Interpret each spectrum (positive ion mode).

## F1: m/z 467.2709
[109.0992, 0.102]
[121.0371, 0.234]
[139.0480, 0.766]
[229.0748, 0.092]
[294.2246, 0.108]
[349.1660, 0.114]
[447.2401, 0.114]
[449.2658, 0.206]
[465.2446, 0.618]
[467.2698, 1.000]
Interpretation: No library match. Candidate ion formulas, none certain: C31H35N2O2+ (score 0.10, explains 74%). RT 4.2 min.

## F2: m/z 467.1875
[155.0646, 0.068] C6H12NaO3+
[268.1569, 0.041]
[283.1517, 0.141]
[284.1500, 0.056]
[449.1771, 0.062] C21H30NaO9+ loss of H2O
[465.2288, 0.106]
[467.1873, 1.000] C21H32NaO10+ precursor
Interpretation: [M+Na]+ of C21H32O10; a weak lead is dihydrophaseic acid 4-O-glucoside, CC(C=CC1(O)C2(C)COC1(C)CC(OC1OC(CO)C(O)C(O)C1O)C2)=CC(=O)O or something close to it. Class: Prenol lipids. Another ion of the same compound would help confirm this. RT 3.0 min.

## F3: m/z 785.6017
[195.1396, 0.069]
[197.1878, 0.077] C13H25O+
[221.1550, 0.067]
[339.2701, 0.179]
[357.2788, 1.000] C24H37O2+
[358.2833, 0.293]
[359.2969, 0.077]
[782.4526, 0.109]
[782.5263, 0.065]
[783.4609, 0.142]
Interpretation: Best ion formula, uncertain: C48H81O8+. RT 5.7 min.

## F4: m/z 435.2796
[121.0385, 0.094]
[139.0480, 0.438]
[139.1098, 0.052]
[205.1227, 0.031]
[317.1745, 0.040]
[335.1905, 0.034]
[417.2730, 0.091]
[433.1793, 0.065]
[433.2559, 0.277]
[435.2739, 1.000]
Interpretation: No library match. Candidate ion formulas, none certain: C23H39N4O2S+ (score 0.20, explains 78%). RT 5.0 min.

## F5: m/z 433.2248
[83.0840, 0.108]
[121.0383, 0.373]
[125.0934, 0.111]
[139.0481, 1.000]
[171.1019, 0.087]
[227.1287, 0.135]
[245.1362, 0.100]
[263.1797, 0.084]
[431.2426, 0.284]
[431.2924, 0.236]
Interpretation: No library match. Candidate ion formulas, none certain: C25H29N4O3+ (score 0.10, explains 86%). By mass alone: 83.0840 C6H11+. RT 4.7 min.

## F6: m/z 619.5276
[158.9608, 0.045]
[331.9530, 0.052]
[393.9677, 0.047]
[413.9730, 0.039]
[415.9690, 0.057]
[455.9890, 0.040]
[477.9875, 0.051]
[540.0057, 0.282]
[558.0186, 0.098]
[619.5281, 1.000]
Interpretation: Best ion formula, uncertain: C39H71O5+. This scan alone may not settle the call. RT 12.0 min.

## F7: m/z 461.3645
[133.0998, 0.719] C10H13+
[145.1007, 0.731] C11H13+
[197.1325, 0.677] C15H17+
[199.1485, 0.784] C15H19+
[225.1634, 0.724] C17H21+
[239.1808, 0.806]
[285.1851, 0.760]
[379.3368, 1.000] C28H43+ loss of CH6O4
[425.3449, 0.905]
[458.3545, 0.685]
Interpretation: Ion C29H49O4+, likely [M+H]+ of C29H48O4; structure open. RT 7.5 min.

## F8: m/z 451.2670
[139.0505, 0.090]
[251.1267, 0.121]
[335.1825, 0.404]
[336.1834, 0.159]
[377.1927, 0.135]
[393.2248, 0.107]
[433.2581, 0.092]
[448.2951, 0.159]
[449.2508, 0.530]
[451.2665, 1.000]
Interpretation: Best ion formula, uncertain: C23H40NaO7+. RT 4.4 min.

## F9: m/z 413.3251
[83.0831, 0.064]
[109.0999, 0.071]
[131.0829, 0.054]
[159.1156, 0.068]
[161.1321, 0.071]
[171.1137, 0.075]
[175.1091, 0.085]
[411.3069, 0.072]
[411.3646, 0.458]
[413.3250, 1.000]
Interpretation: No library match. Formula: undetermined. By mass alone: 83.0831 C6H11+. RT 7.5 min.

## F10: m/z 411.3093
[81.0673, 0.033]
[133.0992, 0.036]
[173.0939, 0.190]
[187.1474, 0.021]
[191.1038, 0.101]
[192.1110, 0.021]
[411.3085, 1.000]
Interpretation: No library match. Candidate ion formulas, none certain: C24H43O5+ (score 0.60, explains 100%). If right, neutral C24H42O5, [M+H]+. Under C24H43O5+: main product ions: 191.1038 C12H15O2+, 187.1474 C14H19+, 173.0939 C12H13O+, 133.0992 C10H13+, 81.0673 C6H9+. RT 8.0 min.

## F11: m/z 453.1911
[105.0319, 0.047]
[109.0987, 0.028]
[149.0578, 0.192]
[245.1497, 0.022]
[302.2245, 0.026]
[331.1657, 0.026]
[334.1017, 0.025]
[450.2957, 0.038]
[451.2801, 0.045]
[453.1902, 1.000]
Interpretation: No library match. Candidate ion formulas, none certain: C22H30KN4O4+ (score 0.76, explains 83%). If right, neutral C22H30N4O4, [M+K]+. Under C22H30KN4O4+: assigned ions: 149.0578 C9H9O2+, 109.0987 C8H13+, 105.0319 C7H5O+. RT 5.7 min.

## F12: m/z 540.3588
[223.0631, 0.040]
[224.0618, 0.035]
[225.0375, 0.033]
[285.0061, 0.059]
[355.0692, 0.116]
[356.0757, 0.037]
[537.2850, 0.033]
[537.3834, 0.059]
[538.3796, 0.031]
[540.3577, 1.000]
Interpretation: Likely siloxane background ion. This scan alone may not settle the call. RT 8.0 min.

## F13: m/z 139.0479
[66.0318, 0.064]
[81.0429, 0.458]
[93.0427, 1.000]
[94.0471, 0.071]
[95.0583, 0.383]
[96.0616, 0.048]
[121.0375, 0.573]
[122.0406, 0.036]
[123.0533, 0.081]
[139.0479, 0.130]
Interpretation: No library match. Candidate ion formulas, none certain: C4H8N2NaO2+ (score 0.25, explains 84%). RT 0.3 min.

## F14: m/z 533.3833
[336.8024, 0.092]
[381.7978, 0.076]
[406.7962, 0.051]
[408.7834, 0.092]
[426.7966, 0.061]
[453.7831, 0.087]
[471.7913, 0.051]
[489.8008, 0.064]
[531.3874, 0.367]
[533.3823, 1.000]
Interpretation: Best ion formula, uncertain: C30H54NaO6+. Another ion of the same compound would help confirm this. RT 9.1 min.

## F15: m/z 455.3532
[95.0845, 0.210] C7H11+
[107.0832, 0.210] C8H11+
[109.0991, 0.168] C8H13+
[121.0994, 0.240] C9H13+
[137.1304, 0.207] C10H17+
[245.2275, 1.000]
[246.2289, 0.187]
[269.2269, 0.211] C20H29+ loss of C10H18O3
[325.2886, 0.314] C24H37+ loss of C6H10O3
[439.3566, 0.214]
Interpretation: The ion is C30H47O3+. RT 7.4 min.

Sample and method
Source: Homo sapiens
Mass spectrometer: maXis
This injection: material: rectal swab; treatment: before probiotic supplement; method: C18 RP-UHPLC, positive, Bruker maXis Impact; clinical group: pregnant
Data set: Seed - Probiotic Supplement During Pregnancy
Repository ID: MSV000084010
